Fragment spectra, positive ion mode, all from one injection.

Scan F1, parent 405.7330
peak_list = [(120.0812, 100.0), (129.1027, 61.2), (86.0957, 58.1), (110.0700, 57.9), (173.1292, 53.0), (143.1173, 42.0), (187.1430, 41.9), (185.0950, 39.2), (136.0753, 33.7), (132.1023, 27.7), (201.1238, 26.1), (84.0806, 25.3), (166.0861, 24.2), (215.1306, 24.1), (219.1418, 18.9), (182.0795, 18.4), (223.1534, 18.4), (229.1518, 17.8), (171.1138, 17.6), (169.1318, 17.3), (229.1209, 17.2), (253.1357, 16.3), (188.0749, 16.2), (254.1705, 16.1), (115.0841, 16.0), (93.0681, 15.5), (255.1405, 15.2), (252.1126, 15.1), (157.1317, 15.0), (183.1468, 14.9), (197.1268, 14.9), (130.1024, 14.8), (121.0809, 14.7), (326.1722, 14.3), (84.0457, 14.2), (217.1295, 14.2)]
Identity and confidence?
Low-mass fragments fit 166.0861 C9H12NO2+, 143.1173 C7H15N2O+, 136.0753 C8H10NO+, 86.0957 C5H12N+, 84.0806 C5H10N+. Possible markers: 136.0753 (tyrosine immonium), 86.0957 (leucine or isoleucine immonium), 84.0806 (lysine or pipecolate immonium). RT = 3.6 min

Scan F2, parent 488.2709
peak_list = [(201.1229, 100.0, "C9H17N2O3+"), (245.0761, 68.6, "C9H13N2O6+"), (242.1497, 55.9, "C11H20N3O3+"), (243.1344, 50.3), (245.1854, 43.3, "C12H25N2O3+"), (244.0921, 39.7, "C9H14N3O5+"), (260.1586, 37.6), (215.1383, 34.8, "C10H19N2O3+"), (229.1178, 33.5, "C10H17N2O4+"), (217.0807, 24.9, "C8H13N2O5+"), (86.0957, 23.8, "C5H12N+"), (357.1755, 23.5, "C15H25N4O6+ loss of C6H13NO2"), (229.1532, 20.3, "C11H21N2O3+"), (358.1604, 17.8, "C15H24N3O7+ loss of C6H14N2O"), (197.1281, 17.1, "C10H17N2O2+"), (263.1381, 16.2, "C14H19N2O3+"), (101.0701, 15.8, "C4H9N2O+"), (227.0667, 15.3), (120.0813, 12.4, "C8H10N+"), (246.1429, 12.3), (244.1333, 12.1, "C15H18NO2+"), (258.1422, 11.2), (216.0964, 10.8, "C8H14N3O4+"), (202.1250, 10.6), (136.0724, 10.5), (155.0803, 10.2, "C7H11N2O2+"), (235.1054, 9.6), (102.0544, 8.9, "C4H8NO2+"), (133.0615, 8.4), (228.1332, 8.3, "C10H18N3O3+"), (188.0673, 8.0), (230.1192, 7.6), (187.0713, 7.4, "C7H11N2O4+"), (228.0686, 7.4), (225.1209, 7.3), (246.1856, 7.2, "C16H24NO+")]
Identity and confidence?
Ion C21H38N5O8+, likely [M+H]+ of C21H37N5O8; structure open. (p = 0.88). RT = 3.5 min

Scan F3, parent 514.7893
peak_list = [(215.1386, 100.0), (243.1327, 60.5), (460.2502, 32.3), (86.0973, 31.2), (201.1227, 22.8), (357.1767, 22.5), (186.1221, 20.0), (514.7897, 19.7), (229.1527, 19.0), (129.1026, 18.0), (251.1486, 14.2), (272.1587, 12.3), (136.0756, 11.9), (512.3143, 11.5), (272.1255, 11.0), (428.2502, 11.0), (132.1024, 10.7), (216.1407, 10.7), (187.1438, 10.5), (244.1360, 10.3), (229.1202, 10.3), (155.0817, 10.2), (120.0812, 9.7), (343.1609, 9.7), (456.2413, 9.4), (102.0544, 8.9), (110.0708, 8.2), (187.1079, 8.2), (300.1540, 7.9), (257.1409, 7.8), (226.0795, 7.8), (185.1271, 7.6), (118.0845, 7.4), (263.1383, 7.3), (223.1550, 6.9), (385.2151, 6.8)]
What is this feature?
Low-mass fragments fit 155.0817 C7H11N2O2+, 136.0756 C8H10NO+, 110.0708 C5H8N3+, 102.0544 C4H8NO2+. RT = 3.6 min

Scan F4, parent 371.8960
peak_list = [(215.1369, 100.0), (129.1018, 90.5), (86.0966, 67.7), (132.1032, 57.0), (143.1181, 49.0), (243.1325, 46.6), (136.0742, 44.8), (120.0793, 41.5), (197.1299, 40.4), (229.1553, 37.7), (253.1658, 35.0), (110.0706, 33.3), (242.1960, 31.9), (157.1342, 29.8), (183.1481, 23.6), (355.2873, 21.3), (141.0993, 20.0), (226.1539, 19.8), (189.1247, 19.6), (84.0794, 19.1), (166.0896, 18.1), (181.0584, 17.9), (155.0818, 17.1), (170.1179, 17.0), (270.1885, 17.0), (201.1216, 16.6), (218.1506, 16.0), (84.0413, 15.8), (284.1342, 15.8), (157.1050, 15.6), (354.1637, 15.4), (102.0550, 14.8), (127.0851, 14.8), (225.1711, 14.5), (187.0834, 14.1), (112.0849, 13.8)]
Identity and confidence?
Low-mass fragments fit 143.1181 C7H15N2O+, 129.1018 C6H13N2O+, 110.0706 C5H8N3+, 102.0550 C4H8NO2+, 86.0966 C5H12N+. Possible markers: 110.0706 (histidine immonium), 86.0966 (leucine or isoleucine immonium). RT = 3.5 min

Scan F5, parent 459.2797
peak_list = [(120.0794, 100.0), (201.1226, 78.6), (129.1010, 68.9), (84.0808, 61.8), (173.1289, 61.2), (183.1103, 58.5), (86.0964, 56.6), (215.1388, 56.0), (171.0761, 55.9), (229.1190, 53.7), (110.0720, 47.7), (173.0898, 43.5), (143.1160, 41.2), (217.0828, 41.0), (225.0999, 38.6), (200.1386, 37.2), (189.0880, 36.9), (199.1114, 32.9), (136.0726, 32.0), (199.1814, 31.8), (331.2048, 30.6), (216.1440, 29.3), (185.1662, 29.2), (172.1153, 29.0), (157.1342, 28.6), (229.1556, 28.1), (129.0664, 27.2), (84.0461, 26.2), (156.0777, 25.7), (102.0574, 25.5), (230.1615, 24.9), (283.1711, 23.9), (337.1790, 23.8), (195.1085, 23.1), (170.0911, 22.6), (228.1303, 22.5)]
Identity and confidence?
Low-mass fragments fit 171.0761 C7H11N2O3+, 86.0964 C5H12N+, 84.0808 C5H10N+. Possible markers: 86.0964 (leucine or isoleucine immonium), 84.0808 (lysine or pipecolate immonium). RT = 3.5 min

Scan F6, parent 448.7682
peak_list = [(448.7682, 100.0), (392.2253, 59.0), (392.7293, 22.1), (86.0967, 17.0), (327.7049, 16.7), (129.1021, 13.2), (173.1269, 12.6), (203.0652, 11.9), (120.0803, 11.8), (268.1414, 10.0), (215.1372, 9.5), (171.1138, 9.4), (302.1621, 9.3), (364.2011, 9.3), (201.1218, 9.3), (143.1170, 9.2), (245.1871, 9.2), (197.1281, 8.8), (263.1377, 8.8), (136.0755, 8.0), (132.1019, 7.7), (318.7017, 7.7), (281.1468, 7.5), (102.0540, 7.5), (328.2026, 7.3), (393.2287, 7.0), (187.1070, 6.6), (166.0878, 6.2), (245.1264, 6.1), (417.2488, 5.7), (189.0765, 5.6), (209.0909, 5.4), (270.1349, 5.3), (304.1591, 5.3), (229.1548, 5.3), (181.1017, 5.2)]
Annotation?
Low-mass fragments fit 136.0755 C8H10NO+, 132.1019 C6H14NO2+, 129.1021 C6H13N2O+, 120.0803 C8H10N+, 86.0967 C5H12N+. Possible markers: 120.0803 (phenylalanine immonium), 86.0967 (leucine or isoleucine immonium). RT = 3.5 min

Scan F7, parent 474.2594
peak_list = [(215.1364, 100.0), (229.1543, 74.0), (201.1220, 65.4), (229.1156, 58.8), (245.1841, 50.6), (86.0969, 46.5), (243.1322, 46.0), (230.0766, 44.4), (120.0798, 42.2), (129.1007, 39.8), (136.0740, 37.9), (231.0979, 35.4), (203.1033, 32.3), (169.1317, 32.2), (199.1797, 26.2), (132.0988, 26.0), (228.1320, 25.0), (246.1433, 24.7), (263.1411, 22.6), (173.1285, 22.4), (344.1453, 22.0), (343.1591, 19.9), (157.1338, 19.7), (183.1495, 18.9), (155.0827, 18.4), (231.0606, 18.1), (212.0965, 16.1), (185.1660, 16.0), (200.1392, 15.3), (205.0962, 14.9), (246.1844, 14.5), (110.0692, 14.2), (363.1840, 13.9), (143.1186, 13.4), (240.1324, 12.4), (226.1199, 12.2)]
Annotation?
Ion formula probably C25H36N3O6+. This spectrum alone may not be enough to confirm it. RT = 3.5 min

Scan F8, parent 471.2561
peak_list = [(215.1378, 100.0, "C10H19N2O3+"), (136.0757, 87.5, "C8H10NO+"), (229.1531, 75.0), (159.0894, 65.0), (201.1243, 60.4), (229.1196, 55.2, "C11H13N6+"), (228.1335, 45.0, "C10H18N3O3+"), (243.1331, 43.4, "C11H19N2O4+"), (120.0804, 41.9, "C8H10N+"), (129.1009, 40.4), (170.0578, 33.1), (200.1408, 30.5), (439.2584, 26.0), (86.0967, 24.3, "C5H12N+"), (390.2300, 24.3), (183.1469, 23.9), (183.1148, 23.7), (231.1680, 23.4), (132.1031, 22.4), (363.1809, 22.0), (389.7219, 21.1), (362.1016, 20.0), (366.1754, 19.0, "C16H24N5O5+ loss of C4H11NO2"), (185.1267, 18.8), (209.0955, 17.6, "C15H13O+"), (147.0426, 17.6, "C7H5N3O+•"), (137.0773, 17.4), (143.1172, 16.9, "C7H15N2O+"), (253.1333, 16.7, "C16H17N2O+"), (197.1285, 16.5, "C10H17N2O2+"), (336.1953, 16.3), (213.1595, 15.8, "C11H21N2O2+"), (199.1822, 15.7), (243.1642, 15.7), (451.2283, 15.7), (199.1057, 15.1, "C7H13N5O2+•")]
What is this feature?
Ion formula probably C20H35N6O7+. This spectrum alone may not be enough to confirm it. (p = 0.53). RT = 3.5 min

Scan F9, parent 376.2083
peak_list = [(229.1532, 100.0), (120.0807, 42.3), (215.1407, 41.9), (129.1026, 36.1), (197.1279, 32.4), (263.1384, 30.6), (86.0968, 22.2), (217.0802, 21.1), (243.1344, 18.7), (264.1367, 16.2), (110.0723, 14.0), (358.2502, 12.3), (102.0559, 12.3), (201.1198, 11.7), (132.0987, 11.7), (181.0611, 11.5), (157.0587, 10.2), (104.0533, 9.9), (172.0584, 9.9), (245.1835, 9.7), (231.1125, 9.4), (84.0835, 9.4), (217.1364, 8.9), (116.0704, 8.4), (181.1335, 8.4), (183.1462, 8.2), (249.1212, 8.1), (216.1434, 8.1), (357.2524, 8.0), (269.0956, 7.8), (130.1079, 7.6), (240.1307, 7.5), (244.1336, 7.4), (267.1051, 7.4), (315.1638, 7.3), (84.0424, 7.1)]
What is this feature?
Low-mass fragments fit 120.0807 C8H10N+, 116.0704 C5H10NO2+, 86.0968 C5H12N+. Possible markers: 120.0807 (phenylalanine immonium), 86.0968 (leucine or isoleucine immonium). RT = 3.5 min

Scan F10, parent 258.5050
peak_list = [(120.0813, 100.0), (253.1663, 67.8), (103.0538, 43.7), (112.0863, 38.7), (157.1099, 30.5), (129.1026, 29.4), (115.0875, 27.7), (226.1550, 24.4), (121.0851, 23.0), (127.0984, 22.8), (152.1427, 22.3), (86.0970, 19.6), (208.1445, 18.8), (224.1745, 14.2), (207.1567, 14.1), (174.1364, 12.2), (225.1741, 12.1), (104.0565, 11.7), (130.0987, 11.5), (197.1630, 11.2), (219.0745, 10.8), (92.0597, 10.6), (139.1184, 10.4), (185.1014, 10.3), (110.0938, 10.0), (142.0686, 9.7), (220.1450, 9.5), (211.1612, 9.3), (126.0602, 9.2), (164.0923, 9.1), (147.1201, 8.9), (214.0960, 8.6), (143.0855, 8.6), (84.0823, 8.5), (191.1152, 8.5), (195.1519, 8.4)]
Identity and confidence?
No annotation. RT = 3.5 min

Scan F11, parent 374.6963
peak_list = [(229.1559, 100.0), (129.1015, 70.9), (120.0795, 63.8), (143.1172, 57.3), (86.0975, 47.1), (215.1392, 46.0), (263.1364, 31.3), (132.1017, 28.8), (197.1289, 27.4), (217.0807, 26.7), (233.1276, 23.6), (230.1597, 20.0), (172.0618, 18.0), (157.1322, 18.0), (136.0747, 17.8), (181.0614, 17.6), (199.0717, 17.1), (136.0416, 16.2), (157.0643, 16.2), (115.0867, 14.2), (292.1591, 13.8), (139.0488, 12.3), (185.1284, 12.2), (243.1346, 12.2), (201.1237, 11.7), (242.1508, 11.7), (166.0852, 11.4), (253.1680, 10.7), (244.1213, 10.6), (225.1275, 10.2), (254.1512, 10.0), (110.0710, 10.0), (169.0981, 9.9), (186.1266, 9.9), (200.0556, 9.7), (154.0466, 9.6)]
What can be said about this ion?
Low-mass fragments fit 143.1172 C7H15N2O+, 132.1017 C6H14NO2+, 129.1015 C6H13N2O+, 115.0867 C5H11N2O+, 110.0710 C5H8N3+. RT = 3.5 min

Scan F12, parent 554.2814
peak_list = [(173.1277, 100.0, "C8H17N2O2+"), (201.1227, 38.1, "C9H17N2O3+"), (189.0852, 29.4), (166.0854, 27.9, "C9H12NO2+"), (161.0912, 24.8, "C6H13N2O3+"), (120.0810, 22.2, "C8H10N+"), (267.1328, 21.1, "C13H19N2O4+"), (318.1433, 17.9, "C16H20N3O4+"), (270.1436, 15.2, "C12H20N3O4+"), (86.0957, 13.5, "C5H12N+"), (129.1024, 12.4, "C6H13N2O+"), (116.0706, 12.1, "C5H10NO2+"), (143.0818, 10.0, "C6H11N2O2+"), (174.1292, 10.0), (227.1017, 9.2, "C10H15N2O4+"), (171.0763, 7.9, "C7H11N2O3+"), (249.1245, 7.9), (229.1555, 7.8), (288.1543, 7.8, "C12H22N3O5+"), (136.0756, 7.3, "C8H10NO+"), (336.1566, 6.9), (297.1568, 6.8), (202.1251, 6.7), (371.1937, 6.3), (215.1376, 6.1, "C10H19N2O3+"), (518.2607, 5.9, "C25H36N5O7+ loss of 2 H2O"), (354.1669, 5.5), (155.0809, 5.2, "C7H11N2O2+"), (326.1721, 5.2), (221.1243, 4.8, "C7H17N4O4+"), (258.1457, 4.7), (159.0919, 4.6, "C10H11N2+"), (353.1785, 4.3), (319.1523, 4.3, "C18H23O5+"), (235.1179, 4.2), (496.3606, 4.1)]
What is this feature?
Ion C25H40N5O9+, likely [M+H]+ of C25H39N5O9; structure open. (p = 0.80). RT = 3.5 min

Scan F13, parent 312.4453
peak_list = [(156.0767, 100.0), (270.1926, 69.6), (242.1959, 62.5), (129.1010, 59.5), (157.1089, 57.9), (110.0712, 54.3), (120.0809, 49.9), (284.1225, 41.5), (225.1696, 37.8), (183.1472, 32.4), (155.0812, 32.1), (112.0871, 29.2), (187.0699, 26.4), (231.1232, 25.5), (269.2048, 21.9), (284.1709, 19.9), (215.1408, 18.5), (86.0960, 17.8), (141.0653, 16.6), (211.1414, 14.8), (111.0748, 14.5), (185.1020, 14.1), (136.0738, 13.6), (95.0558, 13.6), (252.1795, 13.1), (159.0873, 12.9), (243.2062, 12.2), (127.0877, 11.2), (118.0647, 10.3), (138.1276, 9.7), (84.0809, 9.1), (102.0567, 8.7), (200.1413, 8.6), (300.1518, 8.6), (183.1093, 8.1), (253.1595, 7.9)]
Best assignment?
Low-mass fragments fit 110.0712 C5H8N3+, 86.0960 C5H12N+, 84.0809 C5H10N+. Possible markers: 110.0712 (histidine immonium), 86.0960 (leucine or isoleucine immonium). RT = 3.5 min

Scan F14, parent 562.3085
peak_list = [(300.1174, 100.0, "C12H18N3O6+"), (171.0752, 76.2, "C7H11N2O3+"), (215.1364, 55.8), (136.0750, 54.0, "C8H10NO+"), (201.1229, 51.4, "C9H17N2O3+"), (129.1029, 45.0, "C6H13N2O+"), (318.1280, 44.7, "C12H20N3O7+"), (120.0819, 40.2), (185.0910, 37.3, "C8H13N2O3+"), (243.1354, 31.4, "C14H17N3O+•"), (161.0904, 28.4), (102.0547, 26.7, "C4H8NO2+"), (189.0822, 22.4), (332.1616, 21.2), (217.0831, 21.1, "C11H11N3O2+•"), (229.1181, 20.3, "C10H17N2O4+"), (245.1870, 20.3), (172.0791, 19.7), (431.2163, 19.0, "C23H31N2O6+ loss of CH13N3O4"), (263.1379, 17.8, "C14H19N2O3+"), (173.1246, 17.4), (231.0944, 17.4), (132.1005, 16.3), (245.1280, 15.8, "C14H17N2O2+"), (159.0923, 15.7), (86.0964, 15.6, "C5H12N+"), (301.1213, 15.5), (197.1263, 15.5, "C8H15N5O+•"), (171.1120, 15.0, "C8H15N2O2+"), (116.0708, 13.8, "C5H10NO2+"), (203.1032, 13.5), (203.1397, 13.3), (187.1057, 13.2), (110.0712, 12.9, "C5H8N3+"), (187.1414, 12.6), (319.1335, 12.1)]
Which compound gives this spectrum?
Ion formula probably C24H44N5O10+. (p = 0.72). RT = 3.6 min

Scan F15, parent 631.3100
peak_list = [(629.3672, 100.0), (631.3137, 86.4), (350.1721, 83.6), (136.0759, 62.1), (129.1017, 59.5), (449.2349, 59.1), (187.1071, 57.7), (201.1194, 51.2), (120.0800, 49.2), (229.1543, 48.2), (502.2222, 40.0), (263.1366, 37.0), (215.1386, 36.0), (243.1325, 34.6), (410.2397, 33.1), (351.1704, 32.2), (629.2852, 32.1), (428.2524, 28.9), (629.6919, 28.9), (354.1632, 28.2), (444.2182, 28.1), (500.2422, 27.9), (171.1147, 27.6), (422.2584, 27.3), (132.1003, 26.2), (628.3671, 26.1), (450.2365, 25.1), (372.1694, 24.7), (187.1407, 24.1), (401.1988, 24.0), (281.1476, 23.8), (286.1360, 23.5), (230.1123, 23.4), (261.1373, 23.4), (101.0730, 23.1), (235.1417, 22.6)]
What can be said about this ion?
Low-mass fragments fit 136.0759 C8H10NO+, 129.1017 C6H13N2O+, 120.0800 C8H10N+. Possible markers: 136.0759 (tyrosine immonium), 120.0800 (phenylalanine immonium). RT = 3.5 min

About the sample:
Sample origin: Homo sapiens
Instrument: maXis
Preparation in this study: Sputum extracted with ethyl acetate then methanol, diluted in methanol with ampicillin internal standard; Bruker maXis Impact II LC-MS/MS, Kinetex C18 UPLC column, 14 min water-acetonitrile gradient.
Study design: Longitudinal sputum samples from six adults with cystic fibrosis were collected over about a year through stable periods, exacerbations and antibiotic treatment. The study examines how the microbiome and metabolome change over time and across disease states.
Clinical group: cystic fibrosis
Material: sputum
Method: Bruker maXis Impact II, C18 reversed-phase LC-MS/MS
Extract: ethyl acetate and methanol
Study: Longitudinal CF Sputum Samples
Accession: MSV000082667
